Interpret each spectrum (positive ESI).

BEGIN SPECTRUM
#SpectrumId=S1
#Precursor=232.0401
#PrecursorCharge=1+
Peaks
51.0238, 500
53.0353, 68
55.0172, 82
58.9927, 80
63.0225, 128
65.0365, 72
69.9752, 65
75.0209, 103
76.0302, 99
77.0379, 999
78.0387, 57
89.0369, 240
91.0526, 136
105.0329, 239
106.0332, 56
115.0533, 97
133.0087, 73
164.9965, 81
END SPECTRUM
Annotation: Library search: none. Formula: undetermined. By mass alone: 55.0172 C3H3O+, 51.0238 C4H3+. Observed at 1.8 min.

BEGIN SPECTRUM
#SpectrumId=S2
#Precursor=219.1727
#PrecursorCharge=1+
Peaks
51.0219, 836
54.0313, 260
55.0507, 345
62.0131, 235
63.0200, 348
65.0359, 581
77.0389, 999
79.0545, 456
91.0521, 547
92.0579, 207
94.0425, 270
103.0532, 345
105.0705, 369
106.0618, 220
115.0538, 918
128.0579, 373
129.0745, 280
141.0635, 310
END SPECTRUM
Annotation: The ion is C15H23O+. A better scan would help confirm this. Some main peaks are unassigned, so the spectrum may be mixed. Observed at 1.8 min.

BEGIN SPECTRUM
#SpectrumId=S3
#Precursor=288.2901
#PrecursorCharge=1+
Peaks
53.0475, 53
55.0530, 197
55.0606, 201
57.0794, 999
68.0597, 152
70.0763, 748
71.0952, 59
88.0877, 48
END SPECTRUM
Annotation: Tentative composition C17H38NO2+. A better scan would help confirm this. Some main peaks are unassigned, so the spectrum may be mixed. Observed at 2.0 min.

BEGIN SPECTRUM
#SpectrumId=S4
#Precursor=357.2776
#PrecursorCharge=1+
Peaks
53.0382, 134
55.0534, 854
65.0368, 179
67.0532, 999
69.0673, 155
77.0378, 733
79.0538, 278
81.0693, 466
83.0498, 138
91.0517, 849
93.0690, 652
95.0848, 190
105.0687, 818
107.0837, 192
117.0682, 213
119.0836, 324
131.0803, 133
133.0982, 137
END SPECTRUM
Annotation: Tentative composition C24H37O2+. (p = 0.56). Observed at 2.2 min.
Annotated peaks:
  m/z 119.0836 C9H11+
  m/z 117.0682 C9H9+
  m/z 107.0837 C8H11+
  m/z 105.0687 C8H9+
  m/z 95.0848 C7H11+
  m/z 93.0690 C7H9+
  m/z 83.0498 C5H7O+
  m/z 81.0693 C6H9+
  m/z 79.0538 C6H7+
  m/z 77.0378 C6H5+
  m/z 67.0532 C5H7+
  m/z 65.0368 C5H5+
  m/z 55.0534 C4H7+
  m/z 53.0382 C4H5+

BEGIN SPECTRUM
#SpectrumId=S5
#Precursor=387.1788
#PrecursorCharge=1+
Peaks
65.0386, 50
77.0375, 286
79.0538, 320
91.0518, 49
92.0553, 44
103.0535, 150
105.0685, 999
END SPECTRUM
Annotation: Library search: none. Formula candidates: C23H23N4O2+ (score 0.09, explains 71%). Observed at 1.8 min.

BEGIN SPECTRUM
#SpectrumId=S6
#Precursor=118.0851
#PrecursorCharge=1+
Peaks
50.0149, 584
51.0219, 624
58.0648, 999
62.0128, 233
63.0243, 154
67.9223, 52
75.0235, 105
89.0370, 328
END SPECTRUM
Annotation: Tentative composition C5H12NO2+. (p = 0.67). Observed at 1.8 min.
Annotated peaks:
  m/z 58.0648 C3H8N+ loss of C2H4O2
  m/z 51.0219 C4H3+ loss of CH9NO2

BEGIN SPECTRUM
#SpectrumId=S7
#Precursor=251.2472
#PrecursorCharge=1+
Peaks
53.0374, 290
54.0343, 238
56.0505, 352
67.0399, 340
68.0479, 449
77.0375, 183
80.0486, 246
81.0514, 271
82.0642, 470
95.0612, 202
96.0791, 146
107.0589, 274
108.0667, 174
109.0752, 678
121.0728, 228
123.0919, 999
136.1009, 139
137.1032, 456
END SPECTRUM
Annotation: Tentative composition C16H31N2+. (p = 0.51). Observed at 2.1 min.
Annotated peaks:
  m/z 123.0919 C7H11N2+ loss of C9H20
  m/z 109.0752 C6H9N2+ loss of C10H22
  m/z 96.0791 C6H10N+ loss of C10H21N
  m/z 95.0612 C5H7N2+ loss of C11H24
  m/z 82.0642 C5H8N+ loss of C11H23N
  m/z 80.0486 C5H6N+ loss of C11H25N
  m/z 77.0375 C6H5+ loss of C10H26N2
  m/z 68.0479 C4H6N+ loss of C12H25N
  m/z 56.0505 C3H6N+ loss of C13H25N
  m/z 54.0343 C3H4N+ loss of C13H27N
  m/z 53.0374 C4H5+ loss of C12H26N2

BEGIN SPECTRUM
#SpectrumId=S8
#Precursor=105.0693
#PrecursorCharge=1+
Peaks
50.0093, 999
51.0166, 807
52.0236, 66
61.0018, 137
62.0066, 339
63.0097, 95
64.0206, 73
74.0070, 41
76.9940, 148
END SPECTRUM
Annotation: The ion is C8H9+. Some main peaks are unassigned, so the spectrum may be mixed. Observed at 1.9 min.

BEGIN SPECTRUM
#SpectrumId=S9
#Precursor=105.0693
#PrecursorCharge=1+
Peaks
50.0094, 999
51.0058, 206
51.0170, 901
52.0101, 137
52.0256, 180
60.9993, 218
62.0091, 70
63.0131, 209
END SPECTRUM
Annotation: The ion is C8H9+. Some main peaks are unassigned, so the spectrum may be mixed. Observed at 1.9 min.

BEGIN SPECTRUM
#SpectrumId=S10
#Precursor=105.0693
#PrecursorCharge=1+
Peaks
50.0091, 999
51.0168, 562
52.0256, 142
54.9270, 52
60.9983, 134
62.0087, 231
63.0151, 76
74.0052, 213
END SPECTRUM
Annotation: The ion is C8H9+. Some main peaks are unassigned, so the spectrum may be mixed. Observed at 1.9 min.

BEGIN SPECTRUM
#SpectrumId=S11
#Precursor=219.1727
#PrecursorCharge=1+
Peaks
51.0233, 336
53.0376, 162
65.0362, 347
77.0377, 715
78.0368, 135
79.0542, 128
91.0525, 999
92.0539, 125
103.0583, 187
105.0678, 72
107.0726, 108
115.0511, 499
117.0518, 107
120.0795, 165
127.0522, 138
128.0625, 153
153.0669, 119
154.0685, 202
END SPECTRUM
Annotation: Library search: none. Formula: undetermined. By mass alone: 79.0542 C6H7+, 51.0233 C4H3+. Observed at 1.8 min.

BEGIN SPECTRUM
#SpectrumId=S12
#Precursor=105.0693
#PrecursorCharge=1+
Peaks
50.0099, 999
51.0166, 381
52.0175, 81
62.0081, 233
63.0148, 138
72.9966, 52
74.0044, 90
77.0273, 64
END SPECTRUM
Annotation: The ion is C8H9+. Some main peaks are unassigned, so the spectrum may be mixed. Observed at 1.9 min.

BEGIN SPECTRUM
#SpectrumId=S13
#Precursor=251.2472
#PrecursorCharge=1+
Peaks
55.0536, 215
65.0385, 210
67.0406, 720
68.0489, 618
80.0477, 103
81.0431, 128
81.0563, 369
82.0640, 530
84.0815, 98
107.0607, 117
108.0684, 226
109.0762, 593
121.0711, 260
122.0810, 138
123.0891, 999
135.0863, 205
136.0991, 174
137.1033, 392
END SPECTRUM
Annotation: Tentative composition C16H31N2+. (p = 0.51). Observed at 2.1 min.
Annotated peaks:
  m/z 109.0762 C6H9N2+ loss of C10H22
  m/z 84.0815 C5H10N+ loss of C11H21N
  m/z 82.0640 C5H8N+ loss of C11H23N
  m/z 81.0431 C4H5N2+ loss of C12H26
  m/z 80.0477 C5H6N+ loss of C11H25N
  m/z 68.0489 C4H6N+ loss of C12H25N
  m/z 65.0385 C5H5+ loss of C11H26N2
  m/z 55.0536 C4H7+ loss of C12H24N2

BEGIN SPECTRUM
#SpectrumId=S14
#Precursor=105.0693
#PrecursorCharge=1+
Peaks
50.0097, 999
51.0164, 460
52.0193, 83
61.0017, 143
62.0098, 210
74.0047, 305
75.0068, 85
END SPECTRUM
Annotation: The ion is C8H9+. Some main peaks are unassigned, so the spectrum may be mixed. Observed at 1.9 min.

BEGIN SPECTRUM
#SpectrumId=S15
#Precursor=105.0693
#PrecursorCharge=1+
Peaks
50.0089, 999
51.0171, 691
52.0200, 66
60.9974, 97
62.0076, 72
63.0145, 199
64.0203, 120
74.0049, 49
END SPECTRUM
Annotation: The ion is C8H9+. Some main peaks are unassigned, so the spectrum may be mixed. Observed at 1.9 min.

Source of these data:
Sample origin: Antarctic bacteria
Instrument: Agilent QTOF
Preparation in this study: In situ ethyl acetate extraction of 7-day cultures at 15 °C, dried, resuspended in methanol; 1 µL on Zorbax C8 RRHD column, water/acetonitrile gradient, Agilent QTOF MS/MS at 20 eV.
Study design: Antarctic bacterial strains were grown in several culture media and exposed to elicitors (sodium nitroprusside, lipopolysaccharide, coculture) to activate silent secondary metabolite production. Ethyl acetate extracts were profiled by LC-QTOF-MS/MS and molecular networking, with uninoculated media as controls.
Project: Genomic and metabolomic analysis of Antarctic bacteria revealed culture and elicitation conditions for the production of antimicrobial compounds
